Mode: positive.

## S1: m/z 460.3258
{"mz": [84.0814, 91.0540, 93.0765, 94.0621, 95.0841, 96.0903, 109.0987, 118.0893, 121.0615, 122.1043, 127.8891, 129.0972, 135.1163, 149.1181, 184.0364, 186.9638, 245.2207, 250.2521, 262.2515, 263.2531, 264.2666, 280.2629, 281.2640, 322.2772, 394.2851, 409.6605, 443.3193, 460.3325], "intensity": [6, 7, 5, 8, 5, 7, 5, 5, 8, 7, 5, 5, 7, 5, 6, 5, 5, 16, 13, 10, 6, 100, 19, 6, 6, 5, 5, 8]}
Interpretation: Tentative composition C24H46NO7+. This scan alone may not settle the call. Eluted at 7.2 min.
Peaks:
84.0814 C5H10N+
91.0540 C7H7+
135.1163 C10H15+
149.1181 C7H17O3+
250.2521 C17H32N+
262.2515 C18H32N+
264.2666 C18H34N+
280.2629 C18H34NO+
460.3325 C24H46NO7+ (precursor)

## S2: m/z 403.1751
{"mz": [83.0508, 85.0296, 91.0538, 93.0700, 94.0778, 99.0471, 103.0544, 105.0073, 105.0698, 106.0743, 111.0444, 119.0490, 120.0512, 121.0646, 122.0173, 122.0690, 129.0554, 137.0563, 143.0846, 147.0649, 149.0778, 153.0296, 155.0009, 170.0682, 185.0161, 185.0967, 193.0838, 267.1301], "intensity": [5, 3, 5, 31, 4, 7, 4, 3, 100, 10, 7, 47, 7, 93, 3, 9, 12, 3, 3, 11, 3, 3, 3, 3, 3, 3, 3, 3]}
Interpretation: C22H27O7+; most likely C22H26O7 as [M+H]+. No structure assigned. Eluted at 7.3 min.
Candidates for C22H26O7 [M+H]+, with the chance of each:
Cc1ccc(C2OC3COC(c4ccc(CO)cc4)OC3C(C(O)CO)O2)cc1 (in silico): 0.15
other: 0.85
Peaks:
91.0538 C7H7+
93.0700 C7H9+
105.0698 C8H9+
111.0444 C6H7O2+
119.0490 C8H7O+
121.0646 C8H9O+
129.0554 C6H9O3+
147.0649 C6H11O4+

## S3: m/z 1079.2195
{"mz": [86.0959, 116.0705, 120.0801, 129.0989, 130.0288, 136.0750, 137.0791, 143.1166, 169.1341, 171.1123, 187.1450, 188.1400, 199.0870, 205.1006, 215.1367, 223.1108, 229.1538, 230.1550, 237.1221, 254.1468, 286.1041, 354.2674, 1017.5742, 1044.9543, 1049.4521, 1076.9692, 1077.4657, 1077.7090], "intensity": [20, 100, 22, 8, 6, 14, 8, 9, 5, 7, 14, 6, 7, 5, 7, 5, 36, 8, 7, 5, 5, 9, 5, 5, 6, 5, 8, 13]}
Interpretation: By mass alone: 116.0705 C5H10NO2+, 86.0959 C5H12N+. Often a marker: 86.0959 (leucine or isoleucine immonium); isomers are possible. Eluted at 7.4 min.

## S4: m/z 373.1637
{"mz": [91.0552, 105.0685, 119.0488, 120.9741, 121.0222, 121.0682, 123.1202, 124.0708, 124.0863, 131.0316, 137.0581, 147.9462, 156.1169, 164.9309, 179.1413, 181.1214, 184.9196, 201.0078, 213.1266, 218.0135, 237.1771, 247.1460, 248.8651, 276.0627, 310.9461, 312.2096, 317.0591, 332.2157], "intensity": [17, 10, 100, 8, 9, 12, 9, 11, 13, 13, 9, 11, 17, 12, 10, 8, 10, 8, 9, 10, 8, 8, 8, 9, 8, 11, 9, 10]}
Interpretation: Tentative composition C21H25O6+. Eluted at 7.5 min.
Peaks:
91.0552 C7H7+
105.0685 C8H9+
119.0488 C8H7O+
181.1214 C11H17O2+
213.1266 C15H17O+
247.1460 C19H19+

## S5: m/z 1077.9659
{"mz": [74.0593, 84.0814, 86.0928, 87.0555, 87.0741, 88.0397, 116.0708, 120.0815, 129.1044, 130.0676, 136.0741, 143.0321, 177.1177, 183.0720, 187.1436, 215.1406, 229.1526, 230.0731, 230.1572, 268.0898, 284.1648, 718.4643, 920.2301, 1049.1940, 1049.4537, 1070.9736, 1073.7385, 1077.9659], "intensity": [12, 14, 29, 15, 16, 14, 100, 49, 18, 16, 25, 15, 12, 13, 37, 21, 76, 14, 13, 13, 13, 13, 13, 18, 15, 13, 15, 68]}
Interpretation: By mass alone: 116.0708 C5H10NO2+, 88.0397 C3H6NO2+, 87.0555 C3H7N2O+, 84.0814 C5H10N+, 74.0593 C3H8NO+. Eluted at 7.6 min.

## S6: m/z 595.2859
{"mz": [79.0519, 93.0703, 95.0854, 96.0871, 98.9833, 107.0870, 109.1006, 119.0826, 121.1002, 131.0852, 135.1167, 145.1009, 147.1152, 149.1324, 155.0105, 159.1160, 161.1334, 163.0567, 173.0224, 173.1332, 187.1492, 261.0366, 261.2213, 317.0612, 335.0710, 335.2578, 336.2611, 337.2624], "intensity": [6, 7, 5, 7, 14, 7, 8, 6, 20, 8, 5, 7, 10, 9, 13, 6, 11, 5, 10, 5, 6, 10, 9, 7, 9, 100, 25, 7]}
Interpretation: Likely the lipid LPI 18:3 (C27H47O12P, [M+H]+). Eluted at 7.9 min.
Peaks:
93.0703 C7H9+
95.0854 C7H11+
98.9833 H4O4P+
107.0870 C8H11+
109.1006 C8H13+
121.1002 C9H13+
131.0852 C10H11+
135.1167 C10H15+
145.1009 C11H13+
149.1324 C11H17+
155.0105 C3H8O5P+
159.1160 C12H15+
161.1334 C12H17+
173.1332 C13H17+
187.1492 C14H19+
261.0366 C6H14O9P+
261.2213 C18H29O+
335.0710 C9H20O11P+
335.2578 C21H35O3+

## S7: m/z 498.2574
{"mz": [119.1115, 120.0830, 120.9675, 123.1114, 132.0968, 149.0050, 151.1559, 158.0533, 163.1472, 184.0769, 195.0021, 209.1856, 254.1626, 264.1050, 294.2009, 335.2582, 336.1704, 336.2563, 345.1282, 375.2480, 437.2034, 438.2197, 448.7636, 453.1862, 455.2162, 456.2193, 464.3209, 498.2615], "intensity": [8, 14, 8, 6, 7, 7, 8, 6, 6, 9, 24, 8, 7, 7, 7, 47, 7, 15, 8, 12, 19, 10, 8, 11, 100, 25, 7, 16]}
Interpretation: Tentatively the lipid LPE 18:3 (C23H42NO7P, [M+Na]+). Eluted at 8.0 min.
Peaks:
120.9675 C2H2O4P+
184.0769 C12H10NO+
195.0021 C3H9NaO6P+
336.1704 C16H28NNaO3P+
375.2480 C21H36NaO4+
437.2034 C21H35NaO6P+
455.2162 C21H37NaO7P+
498.2615 C23H42NNaO7P+ (precursor)

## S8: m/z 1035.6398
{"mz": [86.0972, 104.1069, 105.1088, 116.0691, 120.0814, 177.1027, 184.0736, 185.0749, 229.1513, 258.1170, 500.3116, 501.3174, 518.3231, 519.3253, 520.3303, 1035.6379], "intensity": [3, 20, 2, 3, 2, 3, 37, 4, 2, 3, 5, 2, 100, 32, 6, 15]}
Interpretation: Tentatively the lipid LPC 18:3 (C26H48NO7P, [2M+H]+). Another ion of the same compound would help confirm this. Eluted at 8.0 min.
Peaks:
104.1069 C5H14NO+
184.0736 C5H15NO4P+
1035.6379 C52H97N2O14P2+ (precursor)

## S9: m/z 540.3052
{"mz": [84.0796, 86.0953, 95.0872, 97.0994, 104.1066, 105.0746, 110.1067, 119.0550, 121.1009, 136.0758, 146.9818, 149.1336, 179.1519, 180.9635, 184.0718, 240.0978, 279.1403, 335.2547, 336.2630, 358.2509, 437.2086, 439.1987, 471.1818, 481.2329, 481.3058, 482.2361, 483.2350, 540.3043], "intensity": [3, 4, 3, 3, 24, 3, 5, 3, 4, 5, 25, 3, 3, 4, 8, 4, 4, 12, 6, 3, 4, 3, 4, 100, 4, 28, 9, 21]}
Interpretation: C26H48NNaO7P+; most likely C26H48NO7P as [M+Na]+. No structure assigned. Likely class: Glycerophospholipids. Eluted at 8.0 min.
Peaks:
104.1066 C5H14NO+
136.0758 C8H10NO+
146.9818 C2H5NaO4P+
279.1403 C19H19O2+
335.2547 C19H36NaO3+
437.2086 C21H35NaO6P+
481.2329 C23H39NaO7P+
540.3043 C26H48NNaO7P+ (precursor)

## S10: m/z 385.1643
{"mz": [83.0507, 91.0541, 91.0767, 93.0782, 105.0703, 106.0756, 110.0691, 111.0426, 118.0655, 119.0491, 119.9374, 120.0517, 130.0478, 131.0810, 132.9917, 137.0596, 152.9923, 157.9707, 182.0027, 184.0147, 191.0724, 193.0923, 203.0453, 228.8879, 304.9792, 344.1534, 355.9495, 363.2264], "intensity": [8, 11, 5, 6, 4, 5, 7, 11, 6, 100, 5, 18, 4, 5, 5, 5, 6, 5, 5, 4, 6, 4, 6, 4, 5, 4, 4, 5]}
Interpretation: C22H25O6+; most likely C22H24O6 as [M+H]+. No structure assigned. This scan alone may not settle the call. Eluted at 8.2 min.
Peaks:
91.0541 C7H7+
91.0767 C4H11O2+
105.0703 C8H9+
119.0491 C8H7O+
137.0596 C8H9O2+

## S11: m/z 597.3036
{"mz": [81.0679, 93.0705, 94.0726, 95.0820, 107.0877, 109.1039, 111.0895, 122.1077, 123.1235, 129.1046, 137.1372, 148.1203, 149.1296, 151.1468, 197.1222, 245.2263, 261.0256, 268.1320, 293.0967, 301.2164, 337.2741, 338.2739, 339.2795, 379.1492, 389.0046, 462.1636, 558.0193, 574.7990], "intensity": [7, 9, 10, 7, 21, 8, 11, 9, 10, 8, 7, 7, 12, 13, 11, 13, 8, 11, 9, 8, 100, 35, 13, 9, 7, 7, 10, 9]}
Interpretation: Tentatively the lipid LPI 18:2 (C27H49O12P, [M+H]+). Eluted at 8.2 min.
Peaks:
93.0705 C7H9+
151.1468 C11H19+
245.2263 C18H29+
261.0256 C9H9O9+
293.0967 C22H13O+
301.2164 C20H29O2+
337.2741 C21H37O3+
379.1492 C16H28O8P+

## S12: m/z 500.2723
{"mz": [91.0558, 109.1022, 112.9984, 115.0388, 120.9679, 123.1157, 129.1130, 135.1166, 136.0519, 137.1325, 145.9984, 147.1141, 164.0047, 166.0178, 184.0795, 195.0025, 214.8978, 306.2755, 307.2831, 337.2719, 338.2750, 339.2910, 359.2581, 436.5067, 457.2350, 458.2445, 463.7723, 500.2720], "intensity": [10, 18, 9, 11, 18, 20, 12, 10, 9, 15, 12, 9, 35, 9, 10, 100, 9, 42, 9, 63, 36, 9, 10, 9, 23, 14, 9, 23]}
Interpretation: C23H44NNaO7P+; most likely C23H44NO7P as [M+Na]+. No structure assigned. Likely class: Glycerophospholipids. This scan alone may not settle the call. Eluted at 8.2 min.
Peaks:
109.1022 C8H13+
115.0388 C5H7O3+
120.9679 C2H2O4P+
135.1166 C10H15+
137.1325 C10H17+
145.9984 C2H6NNaO3P+
195.0025 C3H9NaO6P+
306.2755 C18H37NNaO+
339.2910 C21H39O3+
457.2350 C21H39NaO7P+
500.2720 C23H44NNaO7P+ (precursor)

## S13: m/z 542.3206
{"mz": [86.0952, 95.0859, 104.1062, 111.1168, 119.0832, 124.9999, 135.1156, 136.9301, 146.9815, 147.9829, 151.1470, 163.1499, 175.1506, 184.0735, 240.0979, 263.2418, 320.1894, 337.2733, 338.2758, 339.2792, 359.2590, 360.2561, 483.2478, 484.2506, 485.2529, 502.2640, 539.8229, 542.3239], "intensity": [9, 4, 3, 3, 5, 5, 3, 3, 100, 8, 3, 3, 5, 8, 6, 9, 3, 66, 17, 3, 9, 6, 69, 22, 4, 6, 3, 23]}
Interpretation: C26H50NNaO7P+; most likely C26H50NO7P as [M+Na]+. No structure assigned. Likely class: Glycerophospholipids. Eluted at 8.2 min.
Peaks:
86.0952 C5H12N+
146.9815 C2H5NaO4P+
483.2478 C23H41NaO7P+
542.3239 C26H50NNaO7P+ (precursor)

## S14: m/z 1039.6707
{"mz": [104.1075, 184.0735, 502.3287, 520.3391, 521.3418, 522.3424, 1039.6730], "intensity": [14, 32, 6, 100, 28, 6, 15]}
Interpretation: Tentative composition C52H101N2O14P2+. Much of the strong signal is not assigned to this ion. Eluted at 8.4 min.

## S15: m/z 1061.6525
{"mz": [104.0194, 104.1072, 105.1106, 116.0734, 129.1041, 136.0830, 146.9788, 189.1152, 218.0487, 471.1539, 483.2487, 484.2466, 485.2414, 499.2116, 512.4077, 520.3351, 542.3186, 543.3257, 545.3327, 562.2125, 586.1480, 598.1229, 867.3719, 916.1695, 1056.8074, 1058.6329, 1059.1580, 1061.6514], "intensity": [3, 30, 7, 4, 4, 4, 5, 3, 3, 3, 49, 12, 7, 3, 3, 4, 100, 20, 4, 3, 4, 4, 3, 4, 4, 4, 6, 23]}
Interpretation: Tentative composition C52H100N2NaO14P2+. Much of the strong signal is not assigned to this ion. Eluted at 8.4 min.

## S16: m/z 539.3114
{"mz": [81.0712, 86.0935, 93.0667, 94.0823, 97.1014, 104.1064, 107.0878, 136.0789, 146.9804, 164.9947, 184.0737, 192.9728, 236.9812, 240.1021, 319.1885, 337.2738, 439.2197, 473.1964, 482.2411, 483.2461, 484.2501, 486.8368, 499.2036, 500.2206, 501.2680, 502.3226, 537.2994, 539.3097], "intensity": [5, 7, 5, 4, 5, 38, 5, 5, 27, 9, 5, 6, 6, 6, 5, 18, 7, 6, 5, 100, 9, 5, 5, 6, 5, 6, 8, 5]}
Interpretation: Mass differences fit C4H8 to 483.2461. By mass alone: 104.1064 C5H14NO+, 97.1014 C7H13+, 81.0712 C6H9+. Often a marker: 104.1064 (choline); isomers are possible. Eluted at 8.4 min.

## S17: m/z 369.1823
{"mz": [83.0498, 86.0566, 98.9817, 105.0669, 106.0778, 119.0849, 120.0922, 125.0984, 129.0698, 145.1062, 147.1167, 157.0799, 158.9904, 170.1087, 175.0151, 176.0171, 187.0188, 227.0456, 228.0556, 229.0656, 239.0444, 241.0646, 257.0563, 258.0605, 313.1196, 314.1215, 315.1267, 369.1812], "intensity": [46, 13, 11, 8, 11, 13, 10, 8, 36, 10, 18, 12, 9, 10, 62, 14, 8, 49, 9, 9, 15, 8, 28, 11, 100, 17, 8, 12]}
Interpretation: Tentative composition C21H25N2O4+. Eluted at 8.4 min.
Peaks:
83.0498 C5H7O+
105.0669 C3H9N2O2+
119.0849 C9H11+
129.0698 C10H9+
147.1167 C11H15+
227.0456 C12H7N2O3+
239.0444 C13H7N2O3+
257.0563 C13H9N2O4+
313.1196 C17H17N2O4+
369.1812 C21H25N2O4+ (precursor)

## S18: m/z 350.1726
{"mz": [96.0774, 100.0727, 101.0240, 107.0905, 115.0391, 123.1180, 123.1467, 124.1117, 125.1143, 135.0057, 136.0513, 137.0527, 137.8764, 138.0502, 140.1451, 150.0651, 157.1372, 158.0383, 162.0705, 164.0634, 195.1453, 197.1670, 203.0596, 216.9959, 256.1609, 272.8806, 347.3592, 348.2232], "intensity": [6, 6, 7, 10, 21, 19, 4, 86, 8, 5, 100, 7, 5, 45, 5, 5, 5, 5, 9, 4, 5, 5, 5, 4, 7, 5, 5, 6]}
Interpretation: By mass alone: 123.1180 C9H15+, 115.0391 C5H7O3+. Eluted at 8.7 min.

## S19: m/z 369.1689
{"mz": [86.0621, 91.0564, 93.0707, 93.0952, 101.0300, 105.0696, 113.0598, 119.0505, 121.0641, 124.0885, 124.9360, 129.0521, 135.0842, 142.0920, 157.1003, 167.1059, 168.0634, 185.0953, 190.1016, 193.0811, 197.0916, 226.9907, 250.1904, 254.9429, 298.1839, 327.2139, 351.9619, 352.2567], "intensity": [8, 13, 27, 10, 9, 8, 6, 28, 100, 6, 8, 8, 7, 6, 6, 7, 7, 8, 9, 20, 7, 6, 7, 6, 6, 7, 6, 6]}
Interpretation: By mass alone: 93.0707 C7H9+. Eluted at 8.8 min.

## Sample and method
Organism: Solanum tuberosum
Instrument: maXis Impact
Material: potato tuber
Treatment: Baked
Flesh color: White
Strain: Atlantic
Method: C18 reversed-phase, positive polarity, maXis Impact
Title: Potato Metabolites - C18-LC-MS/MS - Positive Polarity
Tags: Potato metabolites
